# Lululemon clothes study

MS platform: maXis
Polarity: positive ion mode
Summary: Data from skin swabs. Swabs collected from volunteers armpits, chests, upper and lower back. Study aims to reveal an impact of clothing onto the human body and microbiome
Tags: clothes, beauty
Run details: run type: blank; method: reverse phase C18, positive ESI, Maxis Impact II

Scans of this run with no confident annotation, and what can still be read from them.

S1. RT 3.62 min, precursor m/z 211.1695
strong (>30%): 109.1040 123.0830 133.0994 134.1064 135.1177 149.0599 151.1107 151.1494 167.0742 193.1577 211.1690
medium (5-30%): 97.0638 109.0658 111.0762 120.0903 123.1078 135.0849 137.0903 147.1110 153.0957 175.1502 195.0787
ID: The ion is C13H23O2+. Some main peaks are unassigned, so the spectrum may be mixed.

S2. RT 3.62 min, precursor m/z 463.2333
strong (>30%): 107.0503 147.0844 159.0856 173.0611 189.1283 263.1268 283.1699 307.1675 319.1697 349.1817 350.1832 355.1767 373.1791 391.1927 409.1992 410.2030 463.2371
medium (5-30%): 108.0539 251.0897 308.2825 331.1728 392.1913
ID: Tentative composition C25H35O8+.
Peak formulas, by exact mass: 463.2371 C25H35O8+ (precursor) | 409.1992 C25H29O5+ (loss of 3 H2O) | 391.1927 C25H27O4+ (loss of H8O4) | 373.1791 C25H25O3+ (loss of H10O5) | 355.1767 C18H27O7+ | 319.1697 C22H23O2+ | 283.1699 C19H23O2+ | 263.1268 C15H19O4+ | 251.0897 C13H15O5+ | 189.1283 C13H17O+ | 173.0611 C11H9O2+ | 107.0503 C7H7O+

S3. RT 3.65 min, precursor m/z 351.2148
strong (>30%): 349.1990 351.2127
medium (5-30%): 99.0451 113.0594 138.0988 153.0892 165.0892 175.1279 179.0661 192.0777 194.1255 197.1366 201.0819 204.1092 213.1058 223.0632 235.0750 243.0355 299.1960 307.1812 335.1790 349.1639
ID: Tentative composition C20H31O5+. A better scan would help confirm this.

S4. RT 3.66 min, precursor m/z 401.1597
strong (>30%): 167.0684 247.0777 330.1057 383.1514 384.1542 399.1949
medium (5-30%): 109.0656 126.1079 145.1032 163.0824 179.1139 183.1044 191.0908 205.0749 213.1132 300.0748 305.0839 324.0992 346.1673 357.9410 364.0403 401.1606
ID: Tentative composition C22H25O7+. A better scan would help confirm this. Some main peaks are unassigned, so the spectrum may be mixed.

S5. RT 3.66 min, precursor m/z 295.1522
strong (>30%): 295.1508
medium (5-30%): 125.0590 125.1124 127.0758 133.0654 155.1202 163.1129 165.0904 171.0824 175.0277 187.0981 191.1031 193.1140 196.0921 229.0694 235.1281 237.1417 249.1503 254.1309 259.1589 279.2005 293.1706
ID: Tentative composition C16H23O5+. A better scan would help confirm this. Some main peaks are unassigned, so the spectrum may be mixed.

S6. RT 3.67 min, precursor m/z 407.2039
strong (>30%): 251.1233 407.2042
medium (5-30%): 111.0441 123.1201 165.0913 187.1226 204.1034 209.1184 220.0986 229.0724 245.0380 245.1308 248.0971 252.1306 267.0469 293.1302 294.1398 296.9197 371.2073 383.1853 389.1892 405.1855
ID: Tentative composition C20H32NaO7+. This spectrum alone may not be enough to confirm it.

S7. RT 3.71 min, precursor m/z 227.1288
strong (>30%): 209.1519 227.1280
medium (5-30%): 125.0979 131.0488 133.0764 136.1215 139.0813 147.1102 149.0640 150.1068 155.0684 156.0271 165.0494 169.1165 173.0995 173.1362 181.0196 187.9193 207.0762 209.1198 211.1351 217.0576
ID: Tentative composition C12H19O4+. A better scan would help confirm this. Some main peaks are unassigned, so the spectrum may be mixed.

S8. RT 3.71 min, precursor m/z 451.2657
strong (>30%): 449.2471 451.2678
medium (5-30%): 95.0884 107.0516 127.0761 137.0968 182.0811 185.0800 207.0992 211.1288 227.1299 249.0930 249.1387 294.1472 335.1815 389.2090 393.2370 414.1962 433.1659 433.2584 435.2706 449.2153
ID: Precursor loses H2O to 433.2584.
